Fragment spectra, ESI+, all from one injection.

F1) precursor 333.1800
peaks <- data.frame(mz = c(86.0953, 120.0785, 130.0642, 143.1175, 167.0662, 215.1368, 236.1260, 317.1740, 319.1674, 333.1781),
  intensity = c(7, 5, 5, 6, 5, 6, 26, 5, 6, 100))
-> Ion formula probably C16H26N2NaO4+. tR 218 s.

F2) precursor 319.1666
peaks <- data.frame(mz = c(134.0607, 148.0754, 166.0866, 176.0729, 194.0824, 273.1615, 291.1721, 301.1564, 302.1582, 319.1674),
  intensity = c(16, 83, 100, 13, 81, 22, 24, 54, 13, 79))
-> Formula: undetermined. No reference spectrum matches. tR 218 s.

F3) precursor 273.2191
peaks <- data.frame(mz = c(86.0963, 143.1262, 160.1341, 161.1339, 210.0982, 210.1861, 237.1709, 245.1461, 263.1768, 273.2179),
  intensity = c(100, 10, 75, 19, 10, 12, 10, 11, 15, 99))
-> Ion formula probably C14H29N2O3+. Class: Carboxylic acids and derivatives. tR 219 s.
Peak formulas, by exact mass: 86.0963 C5H12N+ loss of C9H17NO3; 160.1341 C8H18NO2+ loss of C6H11NO; 210.1861 C13H24NO+ loss of CH5NO2; 273.2179 C14H29N2O3+ (precursor)

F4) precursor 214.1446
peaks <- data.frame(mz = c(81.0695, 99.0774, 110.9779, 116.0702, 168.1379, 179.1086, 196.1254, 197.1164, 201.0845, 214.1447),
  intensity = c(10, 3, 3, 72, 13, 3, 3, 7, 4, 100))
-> Ion C11H20NO3+, likely [M+H]+ of C11H19NO3; structure open. This scan alone may not settle the call. tR 219 s.
Peak formulas, by exact mass: 81.0695 C6H9+ loss of C5H11NO3; 116.0702 C5H10NO2+ loss of C6H10O; 168.1379 C10H18NO+ loss of CH2O2; 197.1164 C11H17O3+ loss of NH3; 214.1447 C11H20NO3+ (precursor)

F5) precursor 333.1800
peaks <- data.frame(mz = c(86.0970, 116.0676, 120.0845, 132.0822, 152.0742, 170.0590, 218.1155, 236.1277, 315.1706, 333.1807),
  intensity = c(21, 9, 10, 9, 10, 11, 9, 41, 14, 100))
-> Fragments with one fitting formula: 86.0970 C5H12N+. Possible markers: 86.0970 (leucine or isoleucine immonium). Formula: undetermined. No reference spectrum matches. tR 219 s.

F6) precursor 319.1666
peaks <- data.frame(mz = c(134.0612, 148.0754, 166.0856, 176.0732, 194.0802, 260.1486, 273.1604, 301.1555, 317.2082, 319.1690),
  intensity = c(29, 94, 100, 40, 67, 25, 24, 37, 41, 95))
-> Precursor loses H2O to 301.1555, CH2O2 to 273.1604. Formula candidates: C17H23N2O4+ (55% of fragment height). If right, neutral C17H22N2O4, [M+H]+. If C17H23N2O4+: fragments: 301.1555 C17H21N2O3+, 273.1604 C16H21N2O2+, 194.0802 C10H12NO3+, 166.0856 C9H12NO2+, 148.0754 C9H10NO+. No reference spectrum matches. tR 220 s.

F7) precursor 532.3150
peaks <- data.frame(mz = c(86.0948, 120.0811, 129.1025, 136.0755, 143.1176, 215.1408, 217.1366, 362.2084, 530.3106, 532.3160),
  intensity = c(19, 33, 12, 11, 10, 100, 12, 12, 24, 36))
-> Ion formula probably C27H42N5O6+. tR 221 s.
Peak formulas, by exact mass: 120.0811 C8H10N+; 129.1025 C6H13N2O+; 136.0755 C8H10NO+; 143.1176 C7H15N2O+; 215.1408 C13H17N3+•; 362.2084 C19H28N3O4+ loss of C8H14N2O2

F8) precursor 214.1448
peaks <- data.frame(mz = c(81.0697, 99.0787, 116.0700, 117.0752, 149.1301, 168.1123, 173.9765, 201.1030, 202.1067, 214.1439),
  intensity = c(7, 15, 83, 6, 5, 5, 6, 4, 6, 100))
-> Ion C11H20NO3+, likely [M+H]+ of C11H19NO3; structure open. Class: Carboxylic acids and derivatives. This scan alone may not settle the call. tR 222 s.
Peak formulas, by exact mass: 81.0697 C6H9+ loss of C5H11NO3; 116.0700 C5H10NO2+ loss of C6H10O; 214.1439 C11H20NO3+ (precursor)

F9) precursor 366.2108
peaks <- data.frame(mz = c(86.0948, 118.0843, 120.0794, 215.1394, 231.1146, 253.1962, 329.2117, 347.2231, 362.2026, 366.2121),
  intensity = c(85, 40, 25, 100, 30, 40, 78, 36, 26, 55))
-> Formula: undetermined. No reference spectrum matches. tR 222 s.

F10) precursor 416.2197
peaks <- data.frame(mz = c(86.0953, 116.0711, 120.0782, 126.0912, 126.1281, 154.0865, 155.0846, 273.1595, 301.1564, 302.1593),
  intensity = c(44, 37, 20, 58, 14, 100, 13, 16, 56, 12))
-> Ion formula probably C22H30N3O5+. tR 223 s.
Peak formulas, by exact mass: 116.0711 C5H10NO2+; 126.0912 C7H12NO+; 126.1281 C8H16N+; 154.0865 C8H12NO2+; 155.0846 C12H11+; 273.1595 C16H21N2O2+ loss of C6H9NO3; 301.1564 C20H19N3+•

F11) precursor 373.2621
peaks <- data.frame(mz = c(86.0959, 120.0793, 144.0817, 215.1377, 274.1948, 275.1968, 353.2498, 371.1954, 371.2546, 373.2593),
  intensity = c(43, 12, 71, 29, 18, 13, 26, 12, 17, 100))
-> Ion formula probably C21H33N4O2+. This scan alone may not settle the call. tR 223 s.

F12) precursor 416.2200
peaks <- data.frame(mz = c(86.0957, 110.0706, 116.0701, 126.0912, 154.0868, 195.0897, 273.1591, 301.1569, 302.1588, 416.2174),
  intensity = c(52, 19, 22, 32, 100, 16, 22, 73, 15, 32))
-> Ion formula probably C22H30N3O5+. tR 224 s.
Peak formulas, by exact mass: 86.0957 C5H12N+; 110.0706 C5H8N3+; 116.0701 C5H10NO2+; 126.0912 C7H12NO+; 154.0868 C8H12NO2+; 195.0897 C10H13NO3+•; 273.1591 C16H21N2O2+ loss of C6H9NO3; 301.1569 C20H19N3+•; 416.2174 C22H30N3O5+ (precursor)

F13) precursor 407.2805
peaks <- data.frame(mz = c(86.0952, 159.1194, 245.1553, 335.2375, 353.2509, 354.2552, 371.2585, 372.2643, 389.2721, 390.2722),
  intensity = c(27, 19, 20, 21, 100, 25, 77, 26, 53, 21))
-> Precursor loses 2 H2O to 371.2585. Formula: undetermined. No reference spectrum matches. tR 224 s.

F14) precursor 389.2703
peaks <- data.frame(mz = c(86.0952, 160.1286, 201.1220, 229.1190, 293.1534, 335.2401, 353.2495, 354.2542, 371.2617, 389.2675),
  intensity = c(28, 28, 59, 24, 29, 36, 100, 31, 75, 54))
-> Formula: undetermined. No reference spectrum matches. tR 224 s.

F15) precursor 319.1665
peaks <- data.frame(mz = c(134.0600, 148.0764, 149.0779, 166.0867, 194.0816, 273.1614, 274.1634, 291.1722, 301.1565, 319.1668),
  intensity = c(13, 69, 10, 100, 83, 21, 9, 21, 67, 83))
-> Ion C17H23N2O4+, likely [M+H]+ of C17H22N2O4; structure open. This scan alone may not settle the call. tR 225 s.
Peak formulas, by exact mass: 134.0600 C8H8NO+ loss of C9H15NO3; 148.0764 C9H10NO+ loss of C8H13NO3; 166.0867 C9H12NO2+ loss of C8H11NO2; 194.0816 C10H12NO3+ loss of C7H11NO; 319.1668 C17H23N2O4+ (precursor)

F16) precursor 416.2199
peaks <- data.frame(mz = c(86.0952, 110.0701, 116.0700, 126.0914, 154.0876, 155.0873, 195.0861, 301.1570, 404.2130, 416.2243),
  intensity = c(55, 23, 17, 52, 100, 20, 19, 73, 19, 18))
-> Ion formula probably C22H30N3O5+. This scan alone may not settle the call. tR 225 s.

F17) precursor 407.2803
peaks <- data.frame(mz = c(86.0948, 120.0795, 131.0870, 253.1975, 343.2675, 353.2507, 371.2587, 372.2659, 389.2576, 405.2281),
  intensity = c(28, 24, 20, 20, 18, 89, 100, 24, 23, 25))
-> Precursor loses 2 H2O to 371.2587. Formula: undetermined. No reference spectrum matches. tR 225 s.

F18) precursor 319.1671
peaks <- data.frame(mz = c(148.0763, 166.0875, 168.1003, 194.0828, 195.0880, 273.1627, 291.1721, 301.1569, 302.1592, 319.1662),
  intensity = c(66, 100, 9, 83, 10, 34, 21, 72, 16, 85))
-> Ion formula C17H23N2O4+; adduct and structure open. This scan alone may not settle the call. tR 227 s.

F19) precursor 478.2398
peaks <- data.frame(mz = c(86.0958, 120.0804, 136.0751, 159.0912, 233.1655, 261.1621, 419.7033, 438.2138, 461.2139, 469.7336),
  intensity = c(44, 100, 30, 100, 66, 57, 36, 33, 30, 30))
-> Fragments with one fitting formula: 159.0912 C10H11N2+, 120.0804 C8H10N+, 86.0958 C5H12N+. Possible markers: 159.0912 (tryptophan immonium), 120.0804 (phenylalanine immonium), 86.0958 (leucine or isoleucine immonium). Formula: undetermined. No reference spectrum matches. tR 229 s.

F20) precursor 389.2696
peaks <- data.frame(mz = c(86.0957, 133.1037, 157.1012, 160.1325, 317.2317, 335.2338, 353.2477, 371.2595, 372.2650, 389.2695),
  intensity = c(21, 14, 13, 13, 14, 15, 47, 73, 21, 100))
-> Precursor loses 2 H2O to 353.2477. Fragments with one fitting formula: 157.1012 C12H13+, 86.0957 C5H12N+. Possible markers: 86.0957 (leucine or isoleucine immonium). Formula: undetermined. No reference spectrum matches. tR 230 s.

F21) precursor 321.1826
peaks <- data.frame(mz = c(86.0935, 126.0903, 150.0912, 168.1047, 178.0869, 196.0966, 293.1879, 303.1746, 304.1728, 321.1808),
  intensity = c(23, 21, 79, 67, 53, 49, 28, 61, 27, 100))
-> Ion C17H25N2O4+, likely [M+H]+ of C17H24N2O4; structure open. tR 231 s.

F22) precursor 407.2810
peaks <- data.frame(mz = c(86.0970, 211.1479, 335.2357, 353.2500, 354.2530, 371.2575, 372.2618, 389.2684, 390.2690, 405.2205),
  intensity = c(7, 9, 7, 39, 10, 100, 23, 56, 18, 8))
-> Ion formula C24H39O5+; adduct and structure open. This scan alone may not settle the call. tR 231 s.
Peak formulas, by exact mass: 211.1479 C16H19+ loss of C8H20O5; 335.2357 C24H31O+ loss of H8O4; 371.2575 C24H35O3+ loss of 2 H2O; 389.2684 C24H37O4+ loss of H2O

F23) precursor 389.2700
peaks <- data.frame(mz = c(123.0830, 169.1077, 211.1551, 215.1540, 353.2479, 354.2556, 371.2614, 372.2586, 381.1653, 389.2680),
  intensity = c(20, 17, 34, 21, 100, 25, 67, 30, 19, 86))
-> Precursor loses 2 H2O to 353.2479. Fragments with one fitting formula: 169.1077 C7H13N4O+. Formula: undetermined. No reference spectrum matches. tR 232 s.

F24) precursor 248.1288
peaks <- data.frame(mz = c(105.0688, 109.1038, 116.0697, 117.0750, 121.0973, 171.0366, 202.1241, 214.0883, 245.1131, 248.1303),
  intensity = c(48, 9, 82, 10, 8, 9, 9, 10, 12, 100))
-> Formula: undetermined. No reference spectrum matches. tR 233 s.

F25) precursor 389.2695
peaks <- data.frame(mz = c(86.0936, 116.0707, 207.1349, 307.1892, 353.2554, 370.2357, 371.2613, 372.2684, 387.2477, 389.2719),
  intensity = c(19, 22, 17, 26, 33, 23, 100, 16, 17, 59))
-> Fragments with one fitting formula: 116.0707 C5H10NO2+. Formula: undetermined. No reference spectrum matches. tR 233 s.

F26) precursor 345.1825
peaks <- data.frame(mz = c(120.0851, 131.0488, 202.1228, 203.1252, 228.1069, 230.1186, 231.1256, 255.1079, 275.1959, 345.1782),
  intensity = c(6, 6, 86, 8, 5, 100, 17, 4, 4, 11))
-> Ion C19H25N2O4+, likely [M+H]+ of C19H24N2O4; structure open. tR 234 s.
Peak formulas, by exact mass: 131.0488 C9H7O+; 202.1228 C13H16NO+ loss of C6H9NO3; 230.1186 C14H16NO2+ loss of C5H9NO2; 231.1256 C14H17NO2+•; 345.1782 C19H25N2O4+ (precursor)
Ranked candidates for C19H24N2O4 [M+H]+: CC(C)C(NC(=O)C=Cc1ccccc1)C(=O)N1CCCC1C(=O)O (0.16); O=C(O)C1CCCN1C(=O)C1CCCN1C(=O)CCc1ccccc1 (in silico) (0.07); something else (0.77)

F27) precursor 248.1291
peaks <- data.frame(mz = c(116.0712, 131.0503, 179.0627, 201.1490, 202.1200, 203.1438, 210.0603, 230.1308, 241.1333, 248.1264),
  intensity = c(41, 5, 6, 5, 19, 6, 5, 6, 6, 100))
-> Ion C14H18NO3+, likely [M+H]+ of C14H17NO3; structure open. tR 234 s.

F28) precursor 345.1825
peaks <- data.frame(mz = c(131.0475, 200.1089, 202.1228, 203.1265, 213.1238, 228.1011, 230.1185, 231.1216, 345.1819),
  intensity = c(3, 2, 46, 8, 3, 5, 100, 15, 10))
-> Ion C19H25N2O4+, likely [M+H]+ of C19H24N2O4; structure open. tR 235 s.
Peak formulas, by exact mass: 202.1228 C13H16NO+ loss of C6H9NO3; 228.1011 C14H14NO2+ loss of C5H11NO2; 230.1185 C14H16NO2+ loss of C5H9NO2; 345.1819 C19H25N2O4+ (precursor)
Ranked candidates for C19H24N2O4 [M+H]+: CC(C)C(NC(=O)C=Cc1ccccc1)C(=O)N1CCCC1C(=O)O (0.16); O=C(O)C1CCCN1C(=O)C1CCCN1C(=O)CCc1ccccc1 (in silico) (0.07); something else (0.77)

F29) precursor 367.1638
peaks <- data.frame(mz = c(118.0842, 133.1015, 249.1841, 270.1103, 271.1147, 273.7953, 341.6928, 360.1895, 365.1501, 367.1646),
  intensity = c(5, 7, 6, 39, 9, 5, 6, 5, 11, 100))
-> Ion formula probably C19H24N2NaO4+. tR 235 s.

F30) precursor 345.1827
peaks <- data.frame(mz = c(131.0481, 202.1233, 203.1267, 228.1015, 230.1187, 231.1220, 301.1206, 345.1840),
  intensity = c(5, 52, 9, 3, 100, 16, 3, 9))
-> Ion C19H25N2O4+, likely [M+H]+ of C19H24N2O4; structure open. tR 236 s.
Peak formulas, by exact mass: 131.0481 C9H7O+; 202.1233 C13H16NO+ loss of C6H9NO3; 230.1187 C14H16NO2+ loss of C5H9NO2; 345.1840 C19H25N2O4+ (precursor)
Ranked candidates for C19H24N2O4 [M+H]+: CC(C)C(NC(=O)C=Cc1ccccc1)C(=O)N1CCCC1C(=O)O (0.16); O=C(O)C1CCCN1C(=O)C1CCCN1C(=O)CCc1ccccc1 (in silico) (0.07); something else (0.77)

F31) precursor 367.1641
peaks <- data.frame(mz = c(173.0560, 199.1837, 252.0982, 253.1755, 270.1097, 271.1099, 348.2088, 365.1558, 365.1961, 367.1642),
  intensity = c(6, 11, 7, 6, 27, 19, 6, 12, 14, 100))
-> Ion formula probably C19H24N2NaO4+. tR 236 s.

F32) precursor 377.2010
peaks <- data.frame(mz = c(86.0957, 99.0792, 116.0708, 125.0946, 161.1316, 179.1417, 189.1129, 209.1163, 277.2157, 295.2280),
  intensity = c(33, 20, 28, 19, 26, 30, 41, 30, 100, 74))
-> Fragments with one fitting formula: 161.1316 C12H17+, 116.0708 C5H10NO2+, 86.0957 C5H12N+. Possible markers: 86.0957 (leucine or isoleucine immonium). Formula: undetermined. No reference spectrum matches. tR 237 s.

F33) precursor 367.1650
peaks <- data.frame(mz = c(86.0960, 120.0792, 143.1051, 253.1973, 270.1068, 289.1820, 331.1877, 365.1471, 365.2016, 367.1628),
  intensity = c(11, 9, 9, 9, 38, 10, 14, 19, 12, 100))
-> Ion formula probably C19H24N2NaO4+. This scan alone may not settle the call. tR 238 s.

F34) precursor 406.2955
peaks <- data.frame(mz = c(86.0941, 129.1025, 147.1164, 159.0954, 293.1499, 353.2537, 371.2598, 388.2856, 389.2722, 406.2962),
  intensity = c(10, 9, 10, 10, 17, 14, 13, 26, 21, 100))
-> Ion formula probably C24H40NO4+. tR 239 s.

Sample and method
Organism: Mus musculus
MS platform: maXis
Study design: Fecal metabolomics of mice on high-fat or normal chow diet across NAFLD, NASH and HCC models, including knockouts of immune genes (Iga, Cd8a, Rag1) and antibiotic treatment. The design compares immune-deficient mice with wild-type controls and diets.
Sample metadata: method: reverse phase C18, ESI positive, maXis Impact HD; health: obese no IgA; extract: ethanol-water (9:1); antibiotics: none; material: feces; time: 11 months; treatment: high-fat diet; strain: C57Bl/6; genotype: Iga knockout
Study: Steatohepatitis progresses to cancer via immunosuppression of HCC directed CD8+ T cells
